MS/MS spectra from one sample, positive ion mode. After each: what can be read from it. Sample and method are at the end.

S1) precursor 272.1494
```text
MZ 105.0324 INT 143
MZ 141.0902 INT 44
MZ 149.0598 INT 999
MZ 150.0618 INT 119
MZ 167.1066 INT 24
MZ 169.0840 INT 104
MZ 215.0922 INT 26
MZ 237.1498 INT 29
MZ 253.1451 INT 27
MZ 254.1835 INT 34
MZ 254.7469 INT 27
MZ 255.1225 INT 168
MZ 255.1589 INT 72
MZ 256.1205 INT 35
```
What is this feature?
Ion formula probably C13H22NO5+. This scan alone may not settle the call. RT 3.5 min.
Peak assignments: m/z 105.0324 C7H5O+; m/z 141.0902 C8H13O2+; m/z 149.0598 C9H9O2+; m/z 255.1225 C13H19O5+

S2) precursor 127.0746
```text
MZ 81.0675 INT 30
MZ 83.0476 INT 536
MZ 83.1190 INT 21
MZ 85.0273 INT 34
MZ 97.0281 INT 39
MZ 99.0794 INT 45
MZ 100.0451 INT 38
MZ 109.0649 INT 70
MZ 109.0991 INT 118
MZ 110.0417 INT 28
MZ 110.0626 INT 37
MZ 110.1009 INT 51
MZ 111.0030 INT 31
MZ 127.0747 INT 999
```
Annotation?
Ion formula probably C7H11O2+. This scan alone may not settle the call. RT 3.5 min.

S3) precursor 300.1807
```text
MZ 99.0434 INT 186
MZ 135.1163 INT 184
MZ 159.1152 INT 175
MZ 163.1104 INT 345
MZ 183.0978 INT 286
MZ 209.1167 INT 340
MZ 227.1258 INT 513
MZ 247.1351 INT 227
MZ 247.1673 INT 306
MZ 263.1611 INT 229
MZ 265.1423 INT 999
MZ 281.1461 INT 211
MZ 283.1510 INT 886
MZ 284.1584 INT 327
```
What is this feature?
The ion is C15H26NO5+. RT 3.5 min.

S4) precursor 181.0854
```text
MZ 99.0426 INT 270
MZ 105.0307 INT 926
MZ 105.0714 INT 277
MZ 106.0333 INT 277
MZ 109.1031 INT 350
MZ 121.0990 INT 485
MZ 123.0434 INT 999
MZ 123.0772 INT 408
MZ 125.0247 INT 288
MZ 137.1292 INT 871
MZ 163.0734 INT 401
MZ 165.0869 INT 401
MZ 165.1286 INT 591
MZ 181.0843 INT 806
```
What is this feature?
Ion formula probably C10H13O3+. Much of the strong signal is not assigned to this ion. RT 3.6 min.

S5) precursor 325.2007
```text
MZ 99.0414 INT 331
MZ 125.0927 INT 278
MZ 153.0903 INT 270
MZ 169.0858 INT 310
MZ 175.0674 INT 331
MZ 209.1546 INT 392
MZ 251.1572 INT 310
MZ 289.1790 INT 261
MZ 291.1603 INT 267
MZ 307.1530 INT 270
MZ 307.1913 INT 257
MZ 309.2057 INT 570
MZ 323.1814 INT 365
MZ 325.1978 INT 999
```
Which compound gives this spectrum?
Ion formula probably C18H29O5+. This scan alone may not settle the call. RT 3.6 min.

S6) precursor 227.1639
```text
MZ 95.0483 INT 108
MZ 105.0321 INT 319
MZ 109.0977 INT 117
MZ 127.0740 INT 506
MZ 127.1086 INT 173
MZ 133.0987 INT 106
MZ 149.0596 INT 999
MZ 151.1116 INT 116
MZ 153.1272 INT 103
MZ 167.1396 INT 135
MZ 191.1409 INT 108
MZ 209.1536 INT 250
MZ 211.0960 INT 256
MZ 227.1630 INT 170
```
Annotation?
Ion C13H23O3+, likely [M+H]+ of C13H22O3; structure open. Much of the strong signal is not assigned to this ion. RT 3.7 min.

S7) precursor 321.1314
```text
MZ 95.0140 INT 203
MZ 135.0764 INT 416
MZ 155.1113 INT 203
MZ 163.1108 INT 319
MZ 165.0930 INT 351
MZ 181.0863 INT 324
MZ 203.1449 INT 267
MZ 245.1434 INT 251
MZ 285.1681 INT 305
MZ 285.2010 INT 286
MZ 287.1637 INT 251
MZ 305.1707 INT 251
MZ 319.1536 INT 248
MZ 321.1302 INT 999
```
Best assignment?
Ion formula probably C15H22NaO6+. This scan alone may not settle the call. Much of the strong signal is not assigned to this ion. RT 3.7 min.

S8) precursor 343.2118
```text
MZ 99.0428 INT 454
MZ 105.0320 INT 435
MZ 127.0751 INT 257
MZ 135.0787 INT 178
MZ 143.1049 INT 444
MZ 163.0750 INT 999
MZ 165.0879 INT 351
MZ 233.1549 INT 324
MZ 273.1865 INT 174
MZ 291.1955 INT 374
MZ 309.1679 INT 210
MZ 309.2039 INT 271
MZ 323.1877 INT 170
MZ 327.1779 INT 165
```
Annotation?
Small ions: 127.0751 C7H11O2+. RT 3.7 min.

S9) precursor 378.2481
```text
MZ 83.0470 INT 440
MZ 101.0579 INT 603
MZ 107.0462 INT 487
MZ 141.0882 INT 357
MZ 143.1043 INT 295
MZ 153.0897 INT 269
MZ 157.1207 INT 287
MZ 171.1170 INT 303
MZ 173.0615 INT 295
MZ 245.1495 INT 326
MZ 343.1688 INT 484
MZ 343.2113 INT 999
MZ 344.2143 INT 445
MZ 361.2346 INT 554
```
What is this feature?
Small ions: 171.1170 C13H15+. RT 3.7 min.

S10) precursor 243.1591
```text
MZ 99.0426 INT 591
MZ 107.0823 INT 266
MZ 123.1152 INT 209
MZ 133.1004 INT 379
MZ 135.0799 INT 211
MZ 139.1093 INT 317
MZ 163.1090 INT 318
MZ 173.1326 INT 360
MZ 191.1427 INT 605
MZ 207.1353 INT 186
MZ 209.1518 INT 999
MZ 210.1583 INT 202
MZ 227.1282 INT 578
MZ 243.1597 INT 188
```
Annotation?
Ion formula probably C13H23O4+. RT 3.7 min.

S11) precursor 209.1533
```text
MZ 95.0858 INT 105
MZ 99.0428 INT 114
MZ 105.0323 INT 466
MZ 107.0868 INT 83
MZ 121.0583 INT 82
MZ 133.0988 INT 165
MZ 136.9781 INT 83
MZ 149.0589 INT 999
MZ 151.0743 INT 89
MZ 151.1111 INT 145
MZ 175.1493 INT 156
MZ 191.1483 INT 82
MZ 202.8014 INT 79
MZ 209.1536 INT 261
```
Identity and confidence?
Ion formula probably C13H21O2+. RT 4.2 min.

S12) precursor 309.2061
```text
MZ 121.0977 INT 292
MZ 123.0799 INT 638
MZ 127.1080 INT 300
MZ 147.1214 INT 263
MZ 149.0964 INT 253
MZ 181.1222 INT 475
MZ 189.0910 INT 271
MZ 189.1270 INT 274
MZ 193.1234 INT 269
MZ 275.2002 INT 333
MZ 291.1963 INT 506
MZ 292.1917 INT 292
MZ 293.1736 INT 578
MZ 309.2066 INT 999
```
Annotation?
Ion formula probably C18H29O4+. RT 4.2 min.

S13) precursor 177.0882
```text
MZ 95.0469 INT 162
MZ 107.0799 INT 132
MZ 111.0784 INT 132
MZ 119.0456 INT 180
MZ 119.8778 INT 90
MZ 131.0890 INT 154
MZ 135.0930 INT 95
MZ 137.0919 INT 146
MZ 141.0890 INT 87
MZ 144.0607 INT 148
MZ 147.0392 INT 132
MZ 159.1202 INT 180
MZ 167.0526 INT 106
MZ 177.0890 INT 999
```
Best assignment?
Ion formula probably C9H14NaO2+. This ion alone may not settle the call. RT 4.3 min.

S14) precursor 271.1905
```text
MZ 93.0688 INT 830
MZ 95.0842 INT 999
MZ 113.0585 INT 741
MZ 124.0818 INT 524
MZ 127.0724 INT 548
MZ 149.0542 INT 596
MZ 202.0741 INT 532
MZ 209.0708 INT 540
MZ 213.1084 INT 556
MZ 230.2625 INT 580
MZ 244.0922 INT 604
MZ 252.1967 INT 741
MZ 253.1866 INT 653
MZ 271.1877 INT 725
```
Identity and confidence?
Ion formula probably C15H27O4+. Much of the strong signal is not assigned to this ion. RT 4.4 min.

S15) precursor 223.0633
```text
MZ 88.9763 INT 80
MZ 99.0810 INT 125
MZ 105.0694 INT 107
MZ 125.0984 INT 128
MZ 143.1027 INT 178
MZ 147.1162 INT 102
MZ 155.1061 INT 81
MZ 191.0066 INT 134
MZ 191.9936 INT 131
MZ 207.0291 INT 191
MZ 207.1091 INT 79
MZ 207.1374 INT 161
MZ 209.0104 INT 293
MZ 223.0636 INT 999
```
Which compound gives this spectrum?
Small ions: 105.0694 C8H9+, 99.0810 C6H11O+. RT 4.5 min.

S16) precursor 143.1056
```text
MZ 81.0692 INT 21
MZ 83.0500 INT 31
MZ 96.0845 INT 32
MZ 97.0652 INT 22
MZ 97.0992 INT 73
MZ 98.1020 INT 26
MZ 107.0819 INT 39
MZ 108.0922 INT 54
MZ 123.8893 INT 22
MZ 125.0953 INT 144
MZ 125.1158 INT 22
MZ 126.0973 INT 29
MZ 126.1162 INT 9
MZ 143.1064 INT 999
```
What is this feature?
Precursor loses H2O to 125.0953, CH2O2 to 97.0992. Small ions: 97.0652 C6H9O+, 81.0692 C6H9+. RT 4.5 min.

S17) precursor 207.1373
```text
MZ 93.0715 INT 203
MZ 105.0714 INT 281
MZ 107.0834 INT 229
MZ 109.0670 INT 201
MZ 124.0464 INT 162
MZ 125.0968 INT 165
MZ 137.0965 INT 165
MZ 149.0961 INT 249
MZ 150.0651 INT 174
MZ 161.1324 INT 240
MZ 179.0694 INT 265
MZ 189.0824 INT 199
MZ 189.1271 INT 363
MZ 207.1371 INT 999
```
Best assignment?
Ion formula probably C13H19O2+. Much of the strong signal is not assigned to this ion. RT 4.5 min.

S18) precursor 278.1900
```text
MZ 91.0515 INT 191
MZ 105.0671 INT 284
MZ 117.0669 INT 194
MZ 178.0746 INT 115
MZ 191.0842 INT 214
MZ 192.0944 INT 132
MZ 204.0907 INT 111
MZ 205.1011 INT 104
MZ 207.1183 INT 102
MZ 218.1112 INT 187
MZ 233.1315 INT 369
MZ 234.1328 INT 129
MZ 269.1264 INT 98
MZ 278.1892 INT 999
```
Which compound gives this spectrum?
The ion is C20H24N+. RT 4.5 min.

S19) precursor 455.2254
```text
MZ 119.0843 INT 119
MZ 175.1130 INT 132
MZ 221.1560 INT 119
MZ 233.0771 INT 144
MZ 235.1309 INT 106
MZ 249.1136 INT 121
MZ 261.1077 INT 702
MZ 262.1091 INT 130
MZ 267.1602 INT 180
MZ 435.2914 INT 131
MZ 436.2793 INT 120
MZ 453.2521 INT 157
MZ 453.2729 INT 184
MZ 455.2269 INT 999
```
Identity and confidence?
Small ions: 119.0843 C9H11+. RT 4.5 min.

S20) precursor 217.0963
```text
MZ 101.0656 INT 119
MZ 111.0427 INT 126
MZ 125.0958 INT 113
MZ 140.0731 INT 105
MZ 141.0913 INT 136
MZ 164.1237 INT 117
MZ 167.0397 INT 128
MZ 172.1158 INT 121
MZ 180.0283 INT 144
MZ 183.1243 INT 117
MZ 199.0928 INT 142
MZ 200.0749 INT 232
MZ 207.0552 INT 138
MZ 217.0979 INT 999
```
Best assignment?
Small ions: 141.0913 C8H13O2+, 125.0958 C8H13O+. RT 4.5 min.

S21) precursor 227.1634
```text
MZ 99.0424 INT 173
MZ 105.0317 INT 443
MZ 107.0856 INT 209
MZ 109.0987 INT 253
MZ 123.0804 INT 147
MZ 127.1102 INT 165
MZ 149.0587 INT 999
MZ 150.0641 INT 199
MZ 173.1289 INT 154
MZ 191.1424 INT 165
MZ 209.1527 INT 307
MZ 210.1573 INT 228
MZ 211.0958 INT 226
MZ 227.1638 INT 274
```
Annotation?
Ion formula probably C13H23O3+. This scan alone may not settle the call. Much of the strong signal is not assigned to this ion. RT 4.6 min.

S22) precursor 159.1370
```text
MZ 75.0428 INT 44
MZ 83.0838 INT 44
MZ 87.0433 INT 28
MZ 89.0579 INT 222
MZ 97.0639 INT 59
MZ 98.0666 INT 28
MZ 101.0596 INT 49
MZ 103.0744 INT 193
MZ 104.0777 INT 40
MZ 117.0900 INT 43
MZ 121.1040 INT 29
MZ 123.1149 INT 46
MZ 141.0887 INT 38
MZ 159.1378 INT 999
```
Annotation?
Ion formula probably C9H19O2+. This scan alone may not settle the call. RT 5.1 min.

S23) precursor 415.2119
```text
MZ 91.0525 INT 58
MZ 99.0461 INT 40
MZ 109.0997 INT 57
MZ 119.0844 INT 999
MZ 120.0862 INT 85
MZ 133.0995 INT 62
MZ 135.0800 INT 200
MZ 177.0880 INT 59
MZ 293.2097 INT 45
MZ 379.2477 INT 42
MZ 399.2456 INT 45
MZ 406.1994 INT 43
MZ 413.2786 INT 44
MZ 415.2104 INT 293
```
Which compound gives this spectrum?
Ion C24H31O6+, likely [M+H]+ of C24H30O6; structure open. RT 5.3 min.
Peak assignments: m/z 119.0844 C9H11+; m/z 135.0800 C9H11O+; m/z 415.2104 C24H31O6+ precursor

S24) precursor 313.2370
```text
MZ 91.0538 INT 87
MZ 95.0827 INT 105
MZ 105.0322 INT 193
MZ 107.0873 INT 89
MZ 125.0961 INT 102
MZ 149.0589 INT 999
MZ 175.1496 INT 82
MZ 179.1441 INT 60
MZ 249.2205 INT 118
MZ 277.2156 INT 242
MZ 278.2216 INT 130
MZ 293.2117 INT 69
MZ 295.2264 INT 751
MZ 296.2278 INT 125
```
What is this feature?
Ion C18H33O4+, likely [M+H]+ of C18H32O4; structure open. RT 5.4 min.
Peak assignments: m/z 91.0538 C7H7+; m/z 105.0322 C7H5O+; m/z 125.0961 C8H13O+; m/z 149.0589 C9H9O2+; m/z 249.2205 C17H29O+; m/z 277.2156 C18H29O2+; m/z 278.2216 C18H30O2+•; m/z 295.2264 C18H31O3+

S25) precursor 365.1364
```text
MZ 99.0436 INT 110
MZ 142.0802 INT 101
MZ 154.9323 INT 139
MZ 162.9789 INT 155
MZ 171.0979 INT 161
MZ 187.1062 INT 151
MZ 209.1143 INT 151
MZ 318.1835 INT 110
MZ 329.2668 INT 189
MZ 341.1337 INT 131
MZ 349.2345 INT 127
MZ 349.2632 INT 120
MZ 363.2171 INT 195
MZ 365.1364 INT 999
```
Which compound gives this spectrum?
Ion formula probably C20H22NaO5+. This scan alone may not settle the call. RT 5.4 min.

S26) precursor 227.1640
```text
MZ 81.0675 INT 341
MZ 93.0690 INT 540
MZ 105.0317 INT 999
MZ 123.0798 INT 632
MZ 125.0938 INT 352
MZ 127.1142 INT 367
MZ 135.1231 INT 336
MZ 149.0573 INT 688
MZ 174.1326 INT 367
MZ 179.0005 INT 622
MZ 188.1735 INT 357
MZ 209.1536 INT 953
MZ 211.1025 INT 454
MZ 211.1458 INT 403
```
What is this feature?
Ion formula probably C13H23O3+. Much of the strong signal is not assigned to this ion. RT 5.4 min.

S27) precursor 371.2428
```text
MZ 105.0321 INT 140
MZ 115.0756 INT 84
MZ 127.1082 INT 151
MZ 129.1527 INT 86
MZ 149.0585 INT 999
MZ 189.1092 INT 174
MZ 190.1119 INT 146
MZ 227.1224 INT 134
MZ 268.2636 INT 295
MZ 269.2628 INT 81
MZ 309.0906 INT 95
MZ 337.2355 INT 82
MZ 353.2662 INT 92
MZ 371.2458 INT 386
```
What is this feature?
Ion formula probably C20H35O6+. This scan alone may not settle the call. RT 5.6 min.
Peak assignments: m/z 105.0321 C7H5O+; m/z 115.0756 C6H11O2+; m/z 149.0585 C9H9O2+

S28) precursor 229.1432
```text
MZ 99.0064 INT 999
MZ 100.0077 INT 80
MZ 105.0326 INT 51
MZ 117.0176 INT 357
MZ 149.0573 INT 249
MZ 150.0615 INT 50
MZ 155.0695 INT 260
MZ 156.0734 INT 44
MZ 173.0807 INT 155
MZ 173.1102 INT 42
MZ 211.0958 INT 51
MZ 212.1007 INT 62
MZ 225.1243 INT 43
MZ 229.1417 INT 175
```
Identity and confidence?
[M+H]+ of C12H20O4; best candidate, uncertain: Dibutyl maleate, CCCCOC(=O)C=CC(=O)OCCCC. RT 5.7 min.
Structure candidates for C12H20O4 [M+H]+, most likely first: 69% Dibutyl maleate, CCCCOC(=O)C=CC(=O)OCCCC; 3% bis(2-methylpropyl) (E)-but-2-enedioate, CC(C)COC(=O)C=CC(=O)OCC(C)C; 28% not listed
Peak assignments: m/z 99.0064 C4H3O3+; m/z 105.0326 C7H5O+; m/z 117.0176 C4H5O4+; m/z 155.0695 C8H11O3+; m/z 173.0807 C8H13O4+; m/z 229.1417 C12H21O4+ precursor

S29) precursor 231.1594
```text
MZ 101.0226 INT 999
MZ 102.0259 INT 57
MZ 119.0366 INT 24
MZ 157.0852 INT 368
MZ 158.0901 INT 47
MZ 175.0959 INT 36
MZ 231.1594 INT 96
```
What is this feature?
Likely Dibutyl succinate, CCCCOC(=O)CCC(=O)OCCCC (C12H22O4, [M+H]+). RT 5.7 min.
Structure candidates for C12H22O4 [M+H]+, most likely first: 82% Dibutyl succinate, CCCCOC(=O)CCC(=O)OCCCC; 18% not listed
Peak assignments: m/z 101.0226 C4H5O3+; m/z 157.0852 C8H13O3+ (piece *C(=O)CCC(=O)OCCCC); m/z 231.1594 C12H23O4+ precursor

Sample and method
Source: Homo sapiens
Mass spectrometer: maXis
Preparation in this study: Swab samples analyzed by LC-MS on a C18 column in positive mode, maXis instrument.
Method: C18 column, positive mode, maXis
Material: skin swab, hand
Study: Surferbiome London
Repository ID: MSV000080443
